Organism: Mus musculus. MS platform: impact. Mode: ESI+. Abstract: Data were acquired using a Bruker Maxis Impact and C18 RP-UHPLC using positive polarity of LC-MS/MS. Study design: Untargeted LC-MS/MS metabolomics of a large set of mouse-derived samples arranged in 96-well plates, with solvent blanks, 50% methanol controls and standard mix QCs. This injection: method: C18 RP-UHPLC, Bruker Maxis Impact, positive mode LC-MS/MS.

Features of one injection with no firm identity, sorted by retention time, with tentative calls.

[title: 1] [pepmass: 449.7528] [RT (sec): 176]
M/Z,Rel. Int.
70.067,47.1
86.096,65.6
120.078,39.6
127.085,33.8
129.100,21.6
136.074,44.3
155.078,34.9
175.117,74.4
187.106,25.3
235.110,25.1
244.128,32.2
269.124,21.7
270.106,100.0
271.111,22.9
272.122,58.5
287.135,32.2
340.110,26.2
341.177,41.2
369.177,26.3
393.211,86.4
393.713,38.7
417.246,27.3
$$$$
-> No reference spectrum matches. No formula scored well. Low-mass fragments fit 86.096 C5H12N+. Commonly read as 86.096 (leucine or isoleucine immonium), though other structures fit.

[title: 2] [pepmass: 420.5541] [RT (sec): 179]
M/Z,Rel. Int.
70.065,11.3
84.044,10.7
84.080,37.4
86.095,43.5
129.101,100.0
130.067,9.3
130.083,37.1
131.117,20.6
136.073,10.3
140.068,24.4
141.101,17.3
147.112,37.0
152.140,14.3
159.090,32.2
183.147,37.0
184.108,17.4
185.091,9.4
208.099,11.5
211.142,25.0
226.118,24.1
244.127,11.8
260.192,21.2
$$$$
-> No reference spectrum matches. No formula scored well. Low-mass fragments fit 86.095 C5H12N+, 84.080 C5H10N+, 70.065 C4H8N+. Commonly read as 86.095 (leucine or isoleucine immonium), 84.080 (lysine or pipecolate immonium), though other structures fit.

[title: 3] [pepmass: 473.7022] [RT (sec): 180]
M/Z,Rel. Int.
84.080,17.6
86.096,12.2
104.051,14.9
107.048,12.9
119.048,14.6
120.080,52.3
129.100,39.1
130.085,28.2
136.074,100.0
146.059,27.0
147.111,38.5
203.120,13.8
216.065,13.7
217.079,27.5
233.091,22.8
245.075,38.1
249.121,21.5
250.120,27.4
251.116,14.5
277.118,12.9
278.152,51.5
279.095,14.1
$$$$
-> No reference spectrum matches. No formula scored well. Low-mass fragments fit 86.096 C5H12N+, 84.080 C5H10N+. Commonly read as 84.080 (lysine or pipecolate immonium), though other structures fit.

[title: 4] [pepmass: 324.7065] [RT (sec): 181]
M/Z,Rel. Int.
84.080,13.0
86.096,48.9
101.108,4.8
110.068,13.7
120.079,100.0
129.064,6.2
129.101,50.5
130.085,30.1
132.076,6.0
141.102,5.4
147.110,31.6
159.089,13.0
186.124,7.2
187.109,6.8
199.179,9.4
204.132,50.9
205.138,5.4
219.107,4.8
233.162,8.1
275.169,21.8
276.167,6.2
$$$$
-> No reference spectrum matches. No formula scored well. Low-mass fragments fit 86.096 C5H12N+, 84.080 C5H10N+. Commonly read as 86.096 (leucine or isoleucine immonium), though other structures fit.

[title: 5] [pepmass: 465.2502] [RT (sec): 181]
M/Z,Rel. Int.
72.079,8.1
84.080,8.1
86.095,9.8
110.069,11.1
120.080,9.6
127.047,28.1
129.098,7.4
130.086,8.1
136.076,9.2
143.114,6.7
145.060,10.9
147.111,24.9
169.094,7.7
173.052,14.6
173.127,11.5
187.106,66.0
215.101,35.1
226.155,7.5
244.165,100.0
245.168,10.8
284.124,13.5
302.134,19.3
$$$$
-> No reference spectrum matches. No formula scored well. Low-mass fragments fit 86.095 C5H12N+, 84.080 C5H10N+, 72.079 C4H10N+.

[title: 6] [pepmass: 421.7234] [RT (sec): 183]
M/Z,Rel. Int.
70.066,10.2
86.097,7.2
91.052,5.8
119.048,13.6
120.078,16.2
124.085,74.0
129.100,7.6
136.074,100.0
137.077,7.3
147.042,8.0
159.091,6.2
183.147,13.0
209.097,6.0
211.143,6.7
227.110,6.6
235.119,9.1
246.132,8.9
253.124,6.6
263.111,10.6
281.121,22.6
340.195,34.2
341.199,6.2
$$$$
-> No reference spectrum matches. No formula scored well. Low-mass fragments fit 86.097 C5H12N+, 70.066 C4H8N+.

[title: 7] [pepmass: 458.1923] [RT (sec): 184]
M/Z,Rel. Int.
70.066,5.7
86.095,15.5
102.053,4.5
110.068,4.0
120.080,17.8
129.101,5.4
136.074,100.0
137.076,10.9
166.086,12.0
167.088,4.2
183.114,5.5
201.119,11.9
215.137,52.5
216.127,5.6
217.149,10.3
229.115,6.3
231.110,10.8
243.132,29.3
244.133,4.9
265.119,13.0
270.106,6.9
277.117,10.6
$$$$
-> Tentatively Tyr-Glu-Phe, NC(Cc1ccc(O)cc1)C(=O)NC(CCC(=O)O)C(=O)NC(Cc1ccccc1)C(=O)O or a related isomer (C23H27N3O7, [M+H]+).
Possible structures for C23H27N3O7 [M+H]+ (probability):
- Tyr-Glu-Phe, NC(Cc1ccc(O)cc1)C(=O)NC(CCC(=O)O)C(=O)NC(Cc1ccccc1)C(=O)O, p=61%
- Glu-Tyr-Phe, NC(CCC(=O)O)C(=O)NC(Cc1ccc(O)cc1)C(=O)NC(Cc1ccccc1)C(=O)O, p=7%
- none of these, p=32%
Peak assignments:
- 270.106 C11H16N3O5+ (loss of C12H12O2)
- 265.119 C18H17O2+ (loss of C5H11N3O5)
- 243.132 C11H19N2O4+
- 231.110 C13H15N2O2+
- 229.115 C10H17N2O4+
- 215.137 C10H19N2O3+
- 183.114 C14H15+
- 166.086 C9H12NO2+
- 136.074 C8H10NO+
- 129.101 C6H13N2O+
- 102.053 C4H8NO2+
- 86.095 C5H12N+
- 70.066 C4H8N+

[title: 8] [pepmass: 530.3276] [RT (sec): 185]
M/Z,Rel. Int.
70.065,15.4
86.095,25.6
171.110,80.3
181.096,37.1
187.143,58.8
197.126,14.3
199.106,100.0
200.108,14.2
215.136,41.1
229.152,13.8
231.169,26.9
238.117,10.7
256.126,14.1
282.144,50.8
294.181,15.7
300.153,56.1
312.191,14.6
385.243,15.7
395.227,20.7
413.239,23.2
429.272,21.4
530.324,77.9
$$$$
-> Ion formula probably C23H44N7O7+. A better scan would help confirm this.
Peak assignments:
- 530.324 C23H44N7O7+ (precursor)
- 429.272 C20H37N4O6+ (loss of C3H7N3O)
- 395.227 C19H31N4O5+ (loss of C4H13N3O2)
- 385.243 C18H33N4O5+ (loss of C5H11N3O2)
- 300.153 C13H22N3O5+
- 238.117 C11H16N3O3+
- 231.169 C11H23N2O3+
- 229.152 C11H21N2O3+
- 215.136 C10H19N2O3+
- 199.106 C9H15N2O3+
- 197.126 C10H17N2O2+
- 187.143 C9H19N2O2+
- 181.096 C9H13N2O2+
- 171.110 C8H15N2O2+
- 86.095 C5H12N+
- 70.065 C4H8N+

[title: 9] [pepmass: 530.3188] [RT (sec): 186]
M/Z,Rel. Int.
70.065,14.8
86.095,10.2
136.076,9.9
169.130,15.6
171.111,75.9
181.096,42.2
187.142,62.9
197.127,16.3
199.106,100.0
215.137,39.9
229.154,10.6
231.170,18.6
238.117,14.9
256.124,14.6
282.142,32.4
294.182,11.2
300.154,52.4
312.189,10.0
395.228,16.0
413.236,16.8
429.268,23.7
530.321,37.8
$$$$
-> Likely formula C24H43N5O8 ([M+H]+, ion C24H44N5O8+). Class: Polypeptides. A better scan would help confirm this.
Peak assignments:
- 429.268 C20H37N4O6+ (loss of C4H7NO2)
- 413.236 C19H33N4O6+ (loss of C5H11NO2)
- 312.189 C15H26N3O4+
- 300.154 C13H22N3O5+
- 294.182 C15H24N3O3+
- 282.142 C13H20N3O4+
- 256.124 C6H18N5O6+
- 238.117 C11H16N3O3+
- 229.154 C11H21N2O3+
- 215.137 C10H19N2O3+
- 199.106 C9H15N2O3+
- 197.127 C10H17N2O2+
- 187.142 C9H19N2O2+
- 181.096 C9H13N2O2+
- 171.111 C8H15N2O2+
- 136.076 C8H10NO+
- 86.095 C5H12N+
- 70.065 C4H8N+

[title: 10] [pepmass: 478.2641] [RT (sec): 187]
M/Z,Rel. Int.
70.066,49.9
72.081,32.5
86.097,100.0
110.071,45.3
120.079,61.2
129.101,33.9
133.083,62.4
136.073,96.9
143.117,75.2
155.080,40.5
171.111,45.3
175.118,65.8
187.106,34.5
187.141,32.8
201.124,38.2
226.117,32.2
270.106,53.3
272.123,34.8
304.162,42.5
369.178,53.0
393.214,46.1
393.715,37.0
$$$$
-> Likely formula C23H35N5O6 ([M+H]+, ion C23H36N5O6+). A better scan would help confirm this.
Possible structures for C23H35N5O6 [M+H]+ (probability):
- CC(C)CC(NC(=O)C(CCC(N)=O)NC(=O)C(C)NC(=O)C(N)Cc1ccccc1)C(=O)O (in silico), p=11%
- none of these, p=89%
Peak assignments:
- 369.178 C21H25N2O4+ (loss of C2H11N3O2)
- 270.106 C11H16N3O5+
- 226.117 C10H16N3O3+
- 187.106 C8H15N2O3+
- 175.118 C6H15N4O2+
- 171.111 C8H15N2O2+
- 155.080 C7H11N2O2+
- 143.117 C7H15N2O+
- 129.101 C6H13N2O+
- 110.071 C5H8N3+
- 86.097 C5H12N+
- 72.081 C4H10N+
- 70.066 C4H8N+

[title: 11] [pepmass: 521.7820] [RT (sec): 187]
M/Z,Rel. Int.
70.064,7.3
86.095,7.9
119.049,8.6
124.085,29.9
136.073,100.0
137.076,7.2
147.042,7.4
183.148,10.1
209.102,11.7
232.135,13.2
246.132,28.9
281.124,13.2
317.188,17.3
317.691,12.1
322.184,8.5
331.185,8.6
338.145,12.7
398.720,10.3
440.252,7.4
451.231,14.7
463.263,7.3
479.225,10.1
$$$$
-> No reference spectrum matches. No formula scored well. Low-mass fragments fit 86.095 C5H12N+, 70.064 C4H8N+.

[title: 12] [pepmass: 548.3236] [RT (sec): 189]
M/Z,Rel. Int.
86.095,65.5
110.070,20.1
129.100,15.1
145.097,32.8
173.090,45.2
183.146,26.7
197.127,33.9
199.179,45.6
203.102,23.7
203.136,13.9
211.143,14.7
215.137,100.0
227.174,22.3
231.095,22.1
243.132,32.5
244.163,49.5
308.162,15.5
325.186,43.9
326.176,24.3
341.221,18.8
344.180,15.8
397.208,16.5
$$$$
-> Ion formula probably C24H46N5O9+. This ion alone may not settle the call.
Peak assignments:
- 344.180 C15H26N3O6+
- 244.163 C11H22N3O3+
- 243.132 C11H19N2O4+
- 231.095 C9H15N2O5+
- 227.174 C12H23N2O2+
- 215.137 C10H19N2O3+
- 211.143 C11H19N2O2+
- 203.136 C9H19N2O3+
- 203.102 C8H15N2O4+
- 199.179 C11H23N2O+
- 197.127 C10H17N2O2+
- 183.146 C10H19N2O+
- 173.090 C7H13N2O3+
- 145.097 C6H13N2O2+
- 129.100 C6H13N2O+
- 110.070 C5H8N3+
- 86.095 C5H12N+

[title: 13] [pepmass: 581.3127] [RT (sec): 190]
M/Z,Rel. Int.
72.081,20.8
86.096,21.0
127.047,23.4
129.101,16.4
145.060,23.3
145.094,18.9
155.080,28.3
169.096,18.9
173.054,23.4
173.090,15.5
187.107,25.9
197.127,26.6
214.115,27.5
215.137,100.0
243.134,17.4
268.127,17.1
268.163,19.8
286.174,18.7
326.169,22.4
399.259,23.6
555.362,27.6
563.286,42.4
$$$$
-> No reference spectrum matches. No formula scored well. Low-mass fragments fit 86.096 C5H12N+, 72.081 C4H10N+. Commonly read as 86.096 (leucine or isoleucine immonium), though other structures fit.

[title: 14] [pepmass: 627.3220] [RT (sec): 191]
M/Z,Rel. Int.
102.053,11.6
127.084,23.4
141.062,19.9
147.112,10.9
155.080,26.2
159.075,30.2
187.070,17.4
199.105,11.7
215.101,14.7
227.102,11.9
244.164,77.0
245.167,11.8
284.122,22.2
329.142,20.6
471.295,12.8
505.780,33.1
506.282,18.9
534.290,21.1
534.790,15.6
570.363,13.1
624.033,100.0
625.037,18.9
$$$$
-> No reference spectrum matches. No formula scored well. Low-mass fragments fit 102.053 C4H8NO2+.

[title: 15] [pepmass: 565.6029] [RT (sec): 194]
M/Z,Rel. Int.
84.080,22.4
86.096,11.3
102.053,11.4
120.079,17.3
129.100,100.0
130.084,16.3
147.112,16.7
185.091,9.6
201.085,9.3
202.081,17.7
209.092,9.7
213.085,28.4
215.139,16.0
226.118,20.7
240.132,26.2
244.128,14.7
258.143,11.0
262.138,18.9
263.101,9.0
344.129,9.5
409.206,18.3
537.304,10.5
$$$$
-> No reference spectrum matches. No formula scored well. Low-mass fragments fit 102.053 C4H8NO2+, 86.096 C5H12N+, 84.080 C5H10N+. Commonly read as 84.080 (lysine or pipecolate immonium), though other structures fit.

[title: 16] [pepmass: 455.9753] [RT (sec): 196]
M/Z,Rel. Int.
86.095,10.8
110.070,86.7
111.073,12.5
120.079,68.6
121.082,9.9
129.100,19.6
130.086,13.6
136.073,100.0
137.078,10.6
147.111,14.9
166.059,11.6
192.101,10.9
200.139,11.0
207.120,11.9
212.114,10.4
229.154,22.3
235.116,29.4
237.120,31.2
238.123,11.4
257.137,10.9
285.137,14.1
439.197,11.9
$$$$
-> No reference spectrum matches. Candidate ion formulas, none certain: C15H20BrKN3O2S2+ (81% of fragment height). Low-mass fragments fit 86.095 C5H12N+.

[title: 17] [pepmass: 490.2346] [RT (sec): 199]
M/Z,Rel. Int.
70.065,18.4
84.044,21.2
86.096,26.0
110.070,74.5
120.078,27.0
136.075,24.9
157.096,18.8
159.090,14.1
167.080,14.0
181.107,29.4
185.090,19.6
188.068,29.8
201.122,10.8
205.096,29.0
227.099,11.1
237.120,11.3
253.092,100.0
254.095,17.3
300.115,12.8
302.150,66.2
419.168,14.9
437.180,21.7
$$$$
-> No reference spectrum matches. No formula scored well. Low-mass fragments fit 86.096 C5H12N+, 70.065 C4H8N+. Commonly read as 86.096 (leucine or isoleucine immonium), 70.065 (proline immonium), though other structures fit.

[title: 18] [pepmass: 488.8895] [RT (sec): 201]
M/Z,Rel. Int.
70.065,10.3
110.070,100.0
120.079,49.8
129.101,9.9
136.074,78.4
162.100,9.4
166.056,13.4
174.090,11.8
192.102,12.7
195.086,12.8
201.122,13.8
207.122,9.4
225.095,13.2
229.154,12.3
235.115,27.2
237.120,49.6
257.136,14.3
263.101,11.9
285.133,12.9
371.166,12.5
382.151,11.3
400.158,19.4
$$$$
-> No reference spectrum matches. No formula scored well. Low-mass fragments fit 70.065 C4H8N+.

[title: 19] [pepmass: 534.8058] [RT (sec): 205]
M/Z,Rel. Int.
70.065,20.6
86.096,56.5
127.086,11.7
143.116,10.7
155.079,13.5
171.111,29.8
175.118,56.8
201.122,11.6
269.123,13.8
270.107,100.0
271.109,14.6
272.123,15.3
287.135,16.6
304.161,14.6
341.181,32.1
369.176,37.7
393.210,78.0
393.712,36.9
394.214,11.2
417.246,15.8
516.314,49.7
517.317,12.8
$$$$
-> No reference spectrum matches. No formula scored well. Low-mass fragments fit 86.096 C5H12N+, 70.065 C4H8N+. Commonly read as 86.096 (leucine or isoleucine immonium), 70.065 (proline immonium), though other structures fit.

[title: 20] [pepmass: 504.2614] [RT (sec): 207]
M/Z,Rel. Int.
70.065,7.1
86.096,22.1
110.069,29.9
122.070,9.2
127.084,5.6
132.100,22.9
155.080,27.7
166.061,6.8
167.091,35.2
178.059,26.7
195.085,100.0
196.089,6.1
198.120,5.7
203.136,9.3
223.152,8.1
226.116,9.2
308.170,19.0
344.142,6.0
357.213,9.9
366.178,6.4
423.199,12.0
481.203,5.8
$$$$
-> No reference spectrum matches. No formula scored well. Low-mass fragments fit 86.096 C5H12N+, 70.065 C4H8N+. Commonly read as 86.096 (leucine or isoleucine immonium), though other structures fit.

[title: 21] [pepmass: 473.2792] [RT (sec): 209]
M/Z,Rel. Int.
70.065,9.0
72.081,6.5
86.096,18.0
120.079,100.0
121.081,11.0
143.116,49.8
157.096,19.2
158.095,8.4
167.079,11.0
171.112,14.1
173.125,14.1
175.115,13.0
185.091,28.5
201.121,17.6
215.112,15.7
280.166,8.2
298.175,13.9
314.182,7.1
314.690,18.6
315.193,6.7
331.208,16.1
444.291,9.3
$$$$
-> Likely formula C22H40N4O5S ([M+H]+, ion C22H41N4O5S+). A better scan would help confirm this.
Peak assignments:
- 215.112 C8H15N4O3+
- 201.121 C9H17N2O3+
- 185.091 C8H13N2O3+
- 175.115 C9H19OS+
- 173.125 C8H17N2O2+
- 171.112 C8H15N2O2+
- 167.079 C8H11N2O2+
- 158.095 C11H12N+
- 157.096 C7H13N2O2+
- 143.116 C7H15N2O+
- 86.096 C5H12N+
- 72.081 C4H10N+
- 70.065 C4H8N+

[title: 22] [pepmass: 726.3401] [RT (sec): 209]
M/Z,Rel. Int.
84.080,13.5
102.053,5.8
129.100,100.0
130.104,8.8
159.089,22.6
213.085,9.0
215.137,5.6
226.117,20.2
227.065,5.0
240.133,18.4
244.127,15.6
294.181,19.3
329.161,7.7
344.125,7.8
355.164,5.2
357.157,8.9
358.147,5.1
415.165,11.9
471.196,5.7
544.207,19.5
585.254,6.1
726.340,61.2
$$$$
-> Likely formula C33H49N7O10 ([M+Na]+, ion C33H49N7NaO10+). This ion alone may not settle the call.
Peak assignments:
- 726.340 C33H49N7NaO10+ (precursor)
- 129.100 C6H13N2O+
- 102.053 C4H8NO2+
- 84.080 C5H10N+
